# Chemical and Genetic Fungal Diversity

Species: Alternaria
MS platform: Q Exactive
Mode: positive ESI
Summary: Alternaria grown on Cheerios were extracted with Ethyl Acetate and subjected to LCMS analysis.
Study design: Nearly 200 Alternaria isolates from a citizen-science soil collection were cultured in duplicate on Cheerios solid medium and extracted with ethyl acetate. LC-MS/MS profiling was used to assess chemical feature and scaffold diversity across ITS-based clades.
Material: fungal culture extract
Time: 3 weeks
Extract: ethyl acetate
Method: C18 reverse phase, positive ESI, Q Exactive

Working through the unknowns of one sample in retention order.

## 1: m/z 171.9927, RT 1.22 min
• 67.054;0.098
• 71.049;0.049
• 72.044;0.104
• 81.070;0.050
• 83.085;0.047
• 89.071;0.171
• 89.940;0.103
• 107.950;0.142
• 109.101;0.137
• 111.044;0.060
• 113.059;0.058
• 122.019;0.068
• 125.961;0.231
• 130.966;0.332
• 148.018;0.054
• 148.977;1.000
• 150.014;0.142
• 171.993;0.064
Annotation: Reads as inorganic or metal-containing ion. (p = 0.80)

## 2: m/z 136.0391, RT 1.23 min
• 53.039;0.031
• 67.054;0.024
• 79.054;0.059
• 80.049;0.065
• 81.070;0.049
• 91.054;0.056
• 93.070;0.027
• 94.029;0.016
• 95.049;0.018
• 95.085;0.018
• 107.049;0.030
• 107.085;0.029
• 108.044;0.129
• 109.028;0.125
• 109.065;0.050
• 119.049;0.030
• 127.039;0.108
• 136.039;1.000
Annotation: Ion formula C7H6NO2+; adduct and structure open.

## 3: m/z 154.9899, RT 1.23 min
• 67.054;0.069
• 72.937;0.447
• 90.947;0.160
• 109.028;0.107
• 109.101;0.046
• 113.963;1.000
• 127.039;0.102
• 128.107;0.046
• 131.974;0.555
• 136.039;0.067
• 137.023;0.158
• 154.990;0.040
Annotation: Reads as inorganic or metal-containing ion. (p = 0.80)

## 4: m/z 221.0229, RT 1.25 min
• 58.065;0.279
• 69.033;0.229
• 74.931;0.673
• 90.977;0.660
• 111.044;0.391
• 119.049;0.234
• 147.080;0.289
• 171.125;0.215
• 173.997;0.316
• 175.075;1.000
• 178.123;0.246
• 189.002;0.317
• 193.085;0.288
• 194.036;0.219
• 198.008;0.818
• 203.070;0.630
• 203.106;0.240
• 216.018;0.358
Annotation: Likely calcium adduct ion: CaC5H12N3O2Cl+. (p = 0.56)

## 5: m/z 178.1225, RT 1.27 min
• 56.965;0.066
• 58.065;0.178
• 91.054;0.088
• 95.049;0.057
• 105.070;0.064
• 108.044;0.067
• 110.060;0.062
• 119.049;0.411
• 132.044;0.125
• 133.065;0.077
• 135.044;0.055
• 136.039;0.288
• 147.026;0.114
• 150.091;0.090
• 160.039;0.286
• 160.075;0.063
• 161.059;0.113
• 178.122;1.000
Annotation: Ion formula C11H16NO+; adduct and structure open.

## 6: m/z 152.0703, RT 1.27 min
• 67.054;0.042 "C5H7+"
• 70.942;0.055
• 79.054;0.090 "C6H7+"
• 83.049;0.073 "C5H7O+"
• 93.070;0.072 "C7H9+"
• 107.049;0.057 "C7H7O+"
• 107.085;0.083
• 110.060;1.000 "C6H8NO+"
• 111.044;0.060 "C6H7O2+"
• 111.063;0.042
• 111.080;0.101
• 111.968;0.132
• 125.060;0.068 "C7H9O2+"
• 125.096;0.067
• 129.979;0.073
• 135.044;0.106 "C8H7O2+"
• 135.080;0.096
• 152.070;0.184 "precursor"
Annotation: Tentatively Acetaminophen, CC(=O)Nc1ccc(O)cc1 (C8H9NO2, [M+H]+). (p = 0.51).
Chance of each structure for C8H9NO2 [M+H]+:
  Acetaminophen, CC(=O)Nc1ccc(O)cc1, p=0.51
  3-Acetamidophenol, CC(=O)Nc1cccc(O)c1, p=0.13
  N-(6-oxocyclohexa-1,4-dien-1-yl)acetamide, CC(=O)NC1=CCC=CC1=O, p=0.03
  other, p=0.33

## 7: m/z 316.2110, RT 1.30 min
• 84.081;0.047 "C5H10N+"
• 85.065;0.076 "C5H9O+"
• 102.091;0.158 "C5H12NO+"
• 115.039;0.055 "C5H7O3+"
• 123.117;0.081 "C9H15+"
• 159.065;0.227 "C7H11O4+"
• 176.091;0.274 "C7H14NO4+"
• 216.123;1.000 "C10H18NO4+"
• 217.126;0.059
• 316.211;0.821 "precursor"
Annotation: Tentatively COC(=O)CCC(=O)OCCN1C(C)(C)CC(O)CC1(C)C (C16H29NO5, [M+H]+). (p = 0.66).
Chance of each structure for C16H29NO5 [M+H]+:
  COC(=O)CCC(=O)OCCN1C(C)(C)CC(O)CC1(C)C, p=0.66
  C=C(CC(=O)OC)OOCCN1C(C)(C)CC(O)CC1(C)C, p=0.06
  COC(=O)CCC(=O)OCCN1C(C)(C)CCC(O)C1(C)C, p=0.03
  other, p=0.25

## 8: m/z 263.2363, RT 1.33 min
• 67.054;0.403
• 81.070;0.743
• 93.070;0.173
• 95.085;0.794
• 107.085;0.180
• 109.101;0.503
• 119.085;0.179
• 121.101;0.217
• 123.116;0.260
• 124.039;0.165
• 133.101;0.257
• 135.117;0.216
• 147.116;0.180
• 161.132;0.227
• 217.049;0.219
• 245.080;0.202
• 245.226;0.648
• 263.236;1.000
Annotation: Neutral losses: H2O to 245.226. Low-mass fragments fit 161.132 C12H17+, 147.116 C11H15+, 135.117 C10H15+, 133.101 C10H13+, 123.116 C9H15+, 121.101 C9H13+, 119.085 C9H11+, 109.101 C8H13+, 107.085 C8H11+, 95.085 C7H11+, 93.070 C7H9+, 81.070 C6H9+, 67.054 C5H7+. No formula scored well. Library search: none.

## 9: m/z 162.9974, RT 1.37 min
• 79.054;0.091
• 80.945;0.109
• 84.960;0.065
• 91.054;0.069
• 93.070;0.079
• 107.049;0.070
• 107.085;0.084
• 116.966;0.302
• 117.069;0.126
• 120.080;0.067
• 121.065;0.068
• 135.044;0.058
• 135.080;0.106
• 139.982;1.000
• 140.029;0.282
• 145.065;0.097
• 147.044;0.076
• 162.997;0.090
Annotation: No formula scored well. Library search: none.

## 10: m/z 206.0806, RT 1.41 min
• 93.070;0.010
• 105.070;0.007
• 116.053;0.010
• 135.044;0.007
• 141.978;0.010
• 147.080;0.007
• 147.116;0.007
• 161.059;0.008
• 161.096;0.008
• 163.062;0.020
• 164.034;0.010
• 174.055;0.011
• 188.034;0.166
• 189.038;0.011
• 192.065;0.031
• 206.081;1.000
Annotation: Ion formula C11H12NO3+; adduct and structure open.

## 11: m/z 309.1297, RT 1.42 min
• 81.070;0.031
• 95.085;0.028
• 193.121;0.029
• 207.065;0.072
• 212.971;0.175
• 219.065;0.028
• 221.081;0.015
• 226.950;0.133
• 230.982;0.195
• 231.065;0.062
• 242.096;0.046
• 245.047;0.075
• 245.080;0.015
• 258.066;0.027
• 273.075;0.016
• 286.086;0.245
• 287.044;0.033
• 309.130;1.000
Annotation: Ion formula probably C14H22NaO6+. A better scan would help confirm this.

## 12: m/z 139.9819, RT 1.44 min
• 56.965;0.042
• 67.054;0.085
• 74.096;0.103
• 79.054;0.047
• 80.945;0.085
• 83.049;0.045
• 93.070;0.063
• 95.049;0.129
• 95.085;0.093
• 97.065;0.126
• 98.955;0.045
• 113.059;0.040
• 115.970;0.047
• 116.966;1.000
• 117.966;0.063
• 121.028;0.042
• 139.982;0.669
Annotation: No formula scored well. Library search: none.

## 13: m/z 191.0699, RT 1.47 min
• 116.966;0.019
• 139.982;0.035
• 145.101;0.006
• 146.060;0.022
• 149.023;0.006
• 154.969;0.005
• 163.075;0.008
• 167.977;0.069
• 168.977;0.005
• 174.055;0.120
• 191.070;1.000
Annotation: Ion formula probably C11H11O3+. A better scan would help confirm this.

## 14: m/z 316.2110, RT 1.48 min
• 85.065;0.062 "C5H9O+"
• 102.091;0.117 "C5H12NO+"
• 115.039;0.045 "C5H7O3+"
• 123.117;0.063 "C9H15+"
• 159.065;0.192 "C7H11O4+"
• 176.091;0.275 "C7H14NO4+"
• 216.123;1.000 "C10H18NO4+"
• 217.126;0.057
• 316.211;0.934 "precursor"
Annotation: Tentatively COC(=O)CCC(=O)OCCN1C(C)(C)CC(O)CC1(C)C (C16H29NO5, [M+H]+). (p = 0.66).
Chance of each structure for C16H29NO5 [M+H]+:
  COC(=O)CCC(=O)OCCN1C(C)(C)CC(O)CC1(C)C, p=0.66
  C=C(CC(=O)OC)OOCCN1C(C)(C)CC(O)CC1(C)C, p=0.06
  COC(=O)CCC(=O)OCCN1C(C)(C)CCC(O)C1(C)C, p=0.03
  other, p=0.25

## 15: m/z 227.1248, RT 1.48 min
• 151.072;0.875 "C7H12NaO2+"
• 163.940;0.069
• 165.088;1.000 "C8H14NaO2+"
• 167.070;0.048
• 181.950;0.071
• 195.099;0.229 "C9H16NaO3+"
• 197.114;0.052 "C9H18NaO3+"
Annotation: Ion formula probably C10H20NaO4+. The call may need more than this one scan. (p = 0.65)

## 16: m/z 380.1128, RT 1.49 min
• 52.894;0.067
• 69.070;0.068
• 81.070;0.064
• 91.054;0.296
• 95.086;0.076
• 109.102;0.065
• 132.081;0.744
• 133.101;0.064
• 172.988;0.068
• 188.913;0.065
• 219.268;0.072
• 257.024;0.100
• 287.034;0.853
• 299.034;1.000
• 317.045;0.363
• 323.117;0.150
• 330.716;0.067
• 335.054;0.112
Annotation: Low-mass fragments fit 133.101 C10H13+, 132.081 C9H10N+, 109.102 C8H13+, 95.086 C7H11+, 91.054 C7H7+, 81.070 C6H9+, 69.070 C5H9+. Often a marker: 91.054 (benzyl or tropylium); isomers are possible. Ranked ion formulas (unconfirmed): C19H20ClN3NaO2+ (score 0.23, explains 82%); C16H23NNaO6S+ (score 0.10, explains 78%). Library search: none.

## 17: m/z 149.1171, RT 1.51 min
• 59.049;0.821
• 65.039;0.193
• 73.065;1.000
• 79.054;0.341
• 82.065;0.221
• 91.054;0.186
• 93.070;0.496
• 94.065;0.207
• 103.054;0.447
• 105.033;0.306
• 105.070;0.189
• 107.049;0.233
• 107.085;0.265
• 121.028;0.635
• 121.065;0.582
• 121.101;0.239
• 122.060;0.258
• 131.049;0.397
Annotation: C7H17O3+; most likely C7H16O3 as [M+H]+. No structure assigned.

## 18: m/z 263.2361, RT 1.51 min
• 67.054;0.354 "C5H7+"
• 81.070;0.620 "C6H9+"
• 91.054;0.287 "C7H7+"
• 93.070;0.177 "C7H9+"
• 95.085;0.646 "C7H11+"
• 109.101;0.486 "C8H13+"
• 119.085;0.165 "C9H11+"
• 121.101;0.207 "C9H13+"
• 123.116;0.223 "C9H15+"
• 133.101;0.220 "C10H13+"
• 147.117;0.226 "C11H15+"
• 149.132;0.188 "C11H17+"
• 175.086;0.236
• 203.082;0.316
• 217.049;0.173
• 245.094;0.483
• 245.226;0.568 "C18H29+"
• 263.236;1.000 "precursor"
Annotation: C18H31O+; most likely C18H32O2 as [M+H-H2O]+. No structure assigned. Likely class: Fatty Acyls. (p = 0.78)

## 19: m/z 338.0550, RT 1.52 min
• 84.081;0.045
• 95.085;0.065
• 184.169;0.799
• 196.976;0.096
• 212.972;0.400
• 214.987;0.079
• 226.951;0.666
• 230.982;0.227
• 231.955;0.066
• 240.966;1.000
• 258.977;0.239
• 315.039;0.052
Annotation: Reads as inorganic or metal-containing ion. (p = 0.80)

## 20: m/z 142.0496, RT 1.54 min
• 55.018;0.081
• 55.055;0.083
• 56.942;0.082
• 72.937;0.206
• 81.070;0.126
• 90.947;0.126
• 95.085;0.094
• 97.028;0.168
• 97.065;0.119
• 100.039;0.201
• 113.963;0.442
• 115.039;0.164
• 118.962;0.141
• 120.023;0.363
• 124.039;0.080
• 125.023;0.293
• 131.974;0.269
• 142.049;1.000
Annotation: Ion formula C6H8NO3+; adduct and structure open. A better scan would help confirm this.

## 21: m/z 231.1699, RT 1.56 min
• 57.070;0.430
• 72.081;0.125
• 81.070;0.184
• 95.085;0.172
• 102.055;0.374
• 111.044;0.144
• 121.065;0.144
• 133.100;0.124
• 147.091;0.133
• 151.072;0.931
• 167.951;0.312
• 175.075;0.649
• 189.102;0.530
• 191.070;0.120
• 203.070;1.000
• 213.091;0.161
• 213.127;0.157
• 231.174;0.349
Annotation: Ion formula C11H23N2O3+; adduct and structure open. A better scan would help confirm this.

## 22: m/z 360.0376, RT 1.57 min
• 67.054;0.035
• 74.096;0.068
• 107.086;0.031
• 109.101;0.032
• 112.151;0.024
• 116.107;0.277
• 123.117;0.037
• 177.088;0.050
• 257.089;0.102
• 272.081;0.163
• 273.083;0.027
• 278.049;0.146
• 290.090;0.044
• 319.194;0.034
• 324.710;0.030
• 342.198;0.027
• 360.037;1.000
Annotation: Low-mass fragments fit 123.117 C9H15+, 116.107 C6H14NO+, 109.101 C8H13+, 107.086 C8H11+, 74.096 C4H12N+, 67.054 C5H7+. No formula scored well. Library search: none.

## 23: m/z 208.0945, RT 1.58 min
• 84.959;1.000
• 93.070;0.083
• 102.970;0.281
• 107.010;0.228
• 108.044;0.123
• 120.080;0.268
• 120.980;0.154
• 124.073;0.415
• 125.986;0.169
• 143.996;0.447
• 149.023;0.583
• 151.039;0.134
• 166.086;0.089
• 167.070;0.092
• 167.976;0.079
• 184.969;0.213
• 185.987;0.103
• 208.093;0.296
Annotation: Ion formula probably C9H15NNaO3+. This ion alone may not settle the call. Much of the strong signal is not assigned to this ion.

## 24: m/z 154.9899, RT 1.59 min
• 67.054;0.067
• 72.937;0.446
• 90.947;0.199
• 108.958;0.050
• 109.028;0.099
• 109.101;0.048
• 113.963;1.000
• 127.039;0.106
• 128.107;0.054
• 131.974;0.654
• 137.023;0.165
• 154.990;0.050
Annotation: Reads as inorganic or metal-containing ion. (p = 0.80)

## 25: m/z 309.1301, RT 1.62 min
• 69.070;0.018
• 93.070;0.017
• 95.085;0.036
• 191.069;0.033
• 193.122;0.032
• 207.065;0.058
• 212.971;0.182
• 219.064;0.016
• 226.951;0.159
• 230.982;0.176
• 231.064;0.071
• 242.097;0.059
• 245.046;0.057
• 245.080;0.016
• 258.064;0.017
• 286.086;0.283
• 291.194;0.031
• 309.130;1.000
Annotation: Ion formula probably C14H22NaO6+. This ion alone may not settle the call.
